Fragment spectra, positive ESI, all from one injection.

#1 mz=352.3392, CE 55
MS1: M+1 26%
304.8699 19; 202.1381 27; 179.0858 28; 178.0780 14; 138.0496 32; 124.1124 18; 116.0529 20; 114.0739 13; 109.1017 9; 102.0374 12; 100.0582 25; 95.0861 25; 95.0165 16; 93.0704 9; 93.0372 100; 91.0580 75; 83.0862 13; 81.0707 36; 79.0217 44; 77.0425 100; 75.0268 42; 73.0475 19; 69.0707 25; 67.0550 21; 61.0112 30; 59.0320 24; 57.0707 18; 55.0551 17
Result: By mass alone: 124.1124 C8H14N+, 109.1017 C8H13+, 95.0861 C7H11+, 93.0704 C7H9+, 83.0862 C6H11+, 81.0707 C6H9+. Retention time: 662 s.

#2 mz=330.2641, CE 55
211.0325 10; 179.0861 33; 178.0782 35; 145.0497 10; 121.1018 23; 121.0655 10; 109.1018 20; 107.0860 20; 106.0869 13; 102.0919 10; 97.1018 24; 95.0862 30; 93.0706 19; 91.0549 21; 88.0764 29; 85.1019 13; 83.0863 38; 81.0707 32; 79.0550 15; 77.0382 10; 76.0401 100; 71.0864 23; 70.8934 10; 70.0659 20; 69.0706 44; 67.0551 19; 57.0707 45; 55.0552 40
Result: Tentatively 3-hydroxyhexadecanoyl glycine, CCCCCCCCCCCCCC(O)CC(=O)NCC(=O)O or a related isomer (C18H35NO4, [M+H]+). Estimated probability 0.57. Retention time: 664 s.
Possible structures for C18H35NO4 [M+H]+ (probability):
- 3-hydroxyhexadecanoyl glycine, CCCCCCCCCCCCCC(O)CC(=O)NCC(=O)O (13%)
- other (87%)
Peaks:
- m/z 145.0497 C6H9O4+
- m/z 121.1018 C9H13+
- m/z 121.0655 C8H9O+
- m/z 109.1018 C8H13+
- m/z 107.0860 C8H11+
- m/z 106.0869 C4H12NO2+
- m/z 102.0919 C5H12NO+
- m/z 97.1018 C7H13+
- m/z 95.0862 C7H11+
- m/z 93.0706 C7H9+
- m/z 91.0549 C7H7+
- m/z 88.0764 C4H10NO+
- m/z 85.1019 C6H13+
- m/z 83.0863 C6H11+
- m/z 81.0707 C6H9+
- m/z 79.0550 C6H7+
- m/z 77.0382 C6H5+
- m/z 76.0401 C2H6NO2+
- m/z 71.0864 C5H11+
- m/z 70.0659 C4H8N+
- m/z 69.0706 C5H9+
- m/z 67.0551 C5H7+
- m/z 57.0707 C4H9+
- m/z 55.0552 C4H7+

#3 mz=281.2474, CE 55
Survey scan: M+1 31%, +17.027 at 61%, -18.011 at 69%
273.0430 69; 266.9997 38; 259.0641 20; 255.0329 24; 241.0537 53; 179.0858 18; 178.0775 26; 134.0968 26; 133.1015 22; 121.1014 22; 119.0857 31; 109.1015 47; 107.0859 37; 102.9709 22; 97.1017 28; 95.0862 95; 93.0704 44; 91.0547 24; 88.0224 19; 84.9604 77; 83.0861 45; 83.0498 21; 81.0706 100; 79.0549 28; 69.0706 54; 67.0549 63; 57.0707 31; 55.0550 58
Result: C18H33O2+; most likely C18H32O2 as [M+H]+. No structure assigned. Estimated probability 0.84. Retention time: 665 s.
Peaks:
- m/z 133.1015 C10H13+
- m/z 121.1014 C9H13+
- m/z 119.0857 C9H11+
- m/z 109.1015 C8H13+
- m/z 107.0859 C8H11+
- m/z 97.1017 C7H13+
- m/z 95.0862 C7H11+
- m/z 93.0704 C7H9+
- m/z 91.0547 C7H7+
- m/z 83.0861 C6H11+
- m/z 83.0498 C5H7O+
- m/z 81.0706 C6H9+
- m/z 79.0549 C6H7+
- m/z 69.0706 C5H9+
- m/z 67.0549 C5H7+
- m/z 57.0707 C4H9+
- m/z 55.0550 C4H7+

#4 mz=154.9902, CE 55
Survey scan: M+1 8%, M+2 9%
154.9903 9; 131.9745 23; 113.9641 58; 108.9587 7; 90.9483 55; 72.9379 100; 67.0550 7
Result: Reads as inorganic or metal-containing ion. Estimated probability 0.80. Retention time: 667 s.

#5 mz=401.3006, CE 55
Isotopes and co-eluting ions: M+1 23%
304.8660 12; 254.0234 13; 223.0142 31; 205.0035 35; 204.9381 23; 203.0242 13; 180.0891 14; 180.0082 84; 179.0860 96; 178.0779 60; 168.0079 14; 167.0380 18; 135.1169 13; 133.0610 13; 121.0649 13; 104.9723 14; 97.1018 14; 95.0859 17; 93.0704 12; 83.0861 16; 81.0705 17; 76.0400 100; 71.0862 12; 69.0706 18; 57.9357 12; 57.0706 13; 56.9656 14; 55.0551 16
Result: C21H41N2O5+; most likely C21H40N2O5 as [M+H]+. No structure assigned. Class: Carboxylic acids and derivatives. This scan alone may not settle the call. Estimated probability 0.91. Retention time: 667 s.
Peaks:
- m/z 179.0860 C14H11+
- m/z 178.0779 C14H10+•
- m/z 135.1169 C10H15+
- m/z 133.0610 C4H9N2O3+
- m/z 121.0649 C8H9O+
- m/z 97.1018 C7H13+
- m/z 95.0859 C7H11+
- m/z 93.0704 C7H9+
- m/z 83.0861 C6H11+
- m/z 81.0705 C6H9+
- m/z 76.0400 C2H6NO2+
- m/z 71.0862 C5H11+
- m/z 69.0706 C5H9+
- m/z 57.0706 C4H9+
- m/z 55.0551 C4H7+

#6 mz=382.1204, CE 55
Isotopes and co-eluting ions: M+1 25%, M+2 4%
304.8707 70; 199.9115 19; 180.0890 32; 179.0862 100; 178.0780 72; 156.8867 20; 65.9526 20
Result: C23H21KNO2+; most likely C23H21NO2 as [M+K]+. No structure assigned. This ion alone may not settle the call. Estimated probability 0.71. Retention time: 668 s.
Peaks:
- m/z 179.0862 C14H11+
- m/z 178.0780 C14H10+•

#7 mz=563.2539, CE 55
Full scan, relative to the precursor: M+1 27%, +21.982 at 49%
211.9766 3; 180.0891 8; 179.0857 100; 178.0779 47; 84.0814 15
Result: Tentative composition C35H35N2O5+. Estimated probability 0.77. Retention time: 669 s.
Peaks:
- m/z 179.0857 C14H11+
- m/z 178.0779 C14H10+•
- m/z 84.0814 C5H10N+

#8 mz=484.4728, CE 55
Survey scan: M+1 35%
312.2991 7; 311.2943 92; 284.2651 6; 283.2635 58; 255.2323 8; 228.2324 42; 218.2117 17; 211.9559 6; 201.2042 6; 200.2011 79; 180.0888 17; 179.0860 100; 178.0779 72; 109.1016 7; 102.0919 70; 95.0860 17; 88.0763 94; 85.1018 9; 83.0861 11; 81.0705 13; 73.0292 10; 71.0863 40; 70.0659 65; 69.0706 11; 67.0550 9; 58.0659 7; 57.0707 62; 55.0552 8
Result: The ion is C30H62NO3+. Estimated probability 0.97. Retention time: 670 s.
Peaks:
- m/z 283.2635 C18H35O2+
- m/z 255.2323 C16H31O2+
- m/z 228.2324 C14H30NO+
- m/z 218.2117 C12H28NO2+
- m/z 200.2011 C12H26NO+
- m/z 109.1016 C8H13+
- m/z 95.0860 C7H11+
- m/z 85.1018 C6H13+
- m/z 83.0861 C6H11+
- m/z 81.0705 C6H9+
- m/z 73.0292 C3H5O2+
- m/z 71.0863 C5H11+
- m/z 69.0706 C5H9+
- m/z 67.0550 C5H7+
- m/z 57.0707 C4H9+
- m/z 55.0552 C4H7+

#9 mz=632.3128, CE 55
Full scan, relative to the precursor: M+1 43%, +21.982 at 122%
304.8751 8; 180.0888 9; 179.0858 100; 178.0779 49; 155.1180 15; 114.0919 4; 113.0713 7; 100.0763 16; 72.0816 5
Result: By mass alone: 113.0713 C5H9N2O+, 100.0763 C5H10NO+. Retention time: 672 s.

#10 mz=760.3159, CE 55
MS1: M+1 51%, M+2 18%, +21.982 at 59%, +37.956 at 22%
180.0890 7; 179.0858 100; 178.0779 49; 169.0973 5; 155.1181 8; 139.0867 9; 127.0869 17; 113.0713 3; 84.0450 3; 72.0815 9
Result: By mass alone: 127.0869 C6H11N2O+, 72.0815 C4H10N+. Retention time: 672 s.

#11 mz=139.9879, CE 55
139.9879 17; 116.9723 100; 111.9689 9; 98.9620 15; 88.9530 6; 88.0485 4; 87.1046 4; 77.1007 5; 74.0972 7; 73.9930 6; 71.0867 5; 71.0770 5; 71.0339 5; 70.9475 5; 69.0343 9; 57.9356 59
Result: Reads as inorganic or metal-containing ion. Estimated probability 0.80. Retention time: 672 s.

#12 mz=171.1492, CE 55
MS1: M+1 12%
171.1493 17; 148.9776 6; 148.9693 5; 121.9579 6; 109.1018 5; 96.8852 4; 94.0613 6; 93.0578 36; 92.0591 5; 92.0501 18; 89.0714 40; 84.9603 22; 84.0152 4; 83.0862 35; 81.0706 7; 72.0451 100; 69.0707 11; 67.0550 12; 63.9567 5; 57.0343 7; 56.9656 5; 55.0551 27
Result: C9H19N2O+; most likely C9H18N2O as [M+H]+. No structure assigned. Estimated probability 0.86. Retention time: 672 s.
Possible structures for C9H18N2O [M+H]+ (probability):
- 3-Cyclohexyl-1,1-dimethylurea, CN(C)C(=O)NC1CCCCC1 (17%)
- other (83%)
Peaks:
- m/z 171.1493 C9H19N2O+ (precursor)
- m/z 109.1018 C8H13+
- m/z 93.0578 C6H7N+•
- m/z 92.0501 C6H6N+
- m/z 89.0714 C3H9N2O+
- m/z 83.0862 C6H11+
- m/z 81.0706 C6H9+
- m/z 72.0451 C3H6NO+
- m/z 69.0707 C5H9+
- m/z 67.0550 C5H7+
- m/z 57.0343 C3H5O+
- m/z 55.0551 C4H7+

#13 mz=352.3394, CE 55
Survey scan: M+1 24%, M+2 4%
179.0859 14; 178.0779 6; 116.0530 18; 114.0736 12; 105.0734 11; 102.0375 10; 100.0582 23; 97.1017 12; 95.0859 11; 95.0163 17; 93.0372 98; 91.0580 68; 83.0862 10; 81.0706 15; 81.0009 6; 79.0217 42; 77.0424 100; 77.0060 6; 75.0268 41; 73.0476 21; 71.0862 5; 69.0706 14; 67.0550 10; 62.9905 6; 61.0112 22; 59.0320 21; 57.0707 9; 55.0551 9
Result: By mass alone: 97.1017 C7H13+, 95.0859 C7H11+, 83.0862 C6H11+, 81.0706 C6H9+, 69.0706 C5H9+. Retention time: 673 s.

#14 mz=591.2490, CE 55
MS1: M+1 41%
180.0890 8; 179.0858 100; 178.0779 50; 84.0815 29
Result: Tentative composition C36H35N2O6+. Class: Fluorenes. Estimated probability 0.87. Retention time: 673 s.
Peaks:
- m/z 179.0858 C14H11+
- m/z 178.0779 C14H10+•
- m/z 84.0815 C5H10N+

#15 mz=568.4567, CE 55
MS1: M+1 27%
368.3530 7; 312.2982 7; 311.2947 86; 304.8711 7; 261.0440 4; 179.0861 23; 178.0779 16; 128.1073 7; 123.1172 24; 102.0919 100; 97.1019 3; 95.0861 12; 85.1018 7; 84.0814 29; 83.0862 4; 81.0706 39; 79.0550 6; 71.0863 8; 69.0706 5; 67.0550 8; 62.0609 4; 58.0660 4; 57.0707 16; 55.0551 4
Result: C33H62NO6+; most likely C33H61NO6 as [M+H]+. No structure assigned. Estimated probability 0.75. Retention time: 673 s.
Possible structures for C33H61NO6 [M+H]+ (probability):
- CCCCCCCCCCCCCCCCCC(=O)OCCN1C(C)(C)CC(OC(=O)CCC(=O)O)CC1(C)C (in silico) (13%)
- other (87%)
Peaks:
- m/z 368.3530 C23H46NO2+
- m/z 179.0861 C14H11+
- m/z 178.0779 C14H10+•
- m/z 128.1073 C7H14NO+
- m/z 123.1172 C9H15+
- m/z 102.0919 C5H12NO+
- m/z 95.0861 C7H11+
- m/z 85.1018 C6H13+
- m/z 84.0814 C5H10N+
- m/z 83.0862 C6H11+
- m/z 81.0706 C6H9+
- m/z 79.0550 C6H7+
- m/z 71.0863 C5H11+
- m/z 69.0706 C5H9+
- m/z 67.0550 C5H7+
- m/z 57.0707 C4H9+

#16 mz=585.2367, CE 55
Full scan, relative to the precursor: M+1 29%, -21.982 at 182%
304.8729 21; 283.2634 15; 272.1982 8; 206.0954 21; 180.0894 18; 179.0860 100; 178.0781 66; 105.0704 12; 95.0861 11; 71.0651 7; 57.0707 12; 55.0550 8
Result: Tentative composition C35H34N2NaO5+. This ion alone may not settle the call. Estimated probability 0.76. Retention time: 674 s.
Peaks:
- m/z 206.0954 C13H13NNa+
- m/z 179.0860 C14H11+
- m/z 178.0781 C14H10+•
- m/z 105.0704 C8H9+
- m/z 95.0861 C7H11+
- m/z 57.0707 C4H9+
- m/z 55.0550 C4H7+

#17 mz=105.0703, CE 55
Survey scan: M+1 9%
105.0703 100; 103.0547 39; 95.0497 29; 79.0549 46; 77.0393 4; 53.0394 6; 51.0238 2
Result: The ion is C8H9+. Possibly formed in the source. Retention time: 676 s.

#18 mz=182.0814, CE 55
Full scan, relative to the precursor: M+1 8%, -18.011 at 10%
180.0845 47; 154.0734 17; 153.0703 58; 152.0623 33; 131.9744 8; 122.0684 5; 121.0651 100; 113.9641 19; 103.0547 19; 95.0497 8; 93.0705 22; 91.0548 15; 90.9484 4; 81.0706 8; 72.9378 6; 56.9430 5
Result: The ion is C9H12NO3+. Retention time: 676 s.

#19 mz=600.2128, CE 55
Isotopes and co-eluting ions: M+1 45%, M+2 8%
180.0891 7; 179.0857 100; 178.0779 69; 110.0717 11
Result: Tentative composition C36H30N3O6+. Class: Fluorenes. Estimated probability 0.79. Retention time: 678 s.
Peaks:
- m/z 179.0857 C14H11+
- m/z 178.0779 C14H10+•
- m/z 110.0717 C5H8N3+

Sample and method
Organism: Bacteroides fragilis
Mass spectrometer: Thermo Q-Exactive HF
Treatment: 13C-labelled inulin tracer
Time: 24 h
Material: microbial cells
Method: Fmoc-derivatization-LC-HRMS
Strain: ATCC 25285
Data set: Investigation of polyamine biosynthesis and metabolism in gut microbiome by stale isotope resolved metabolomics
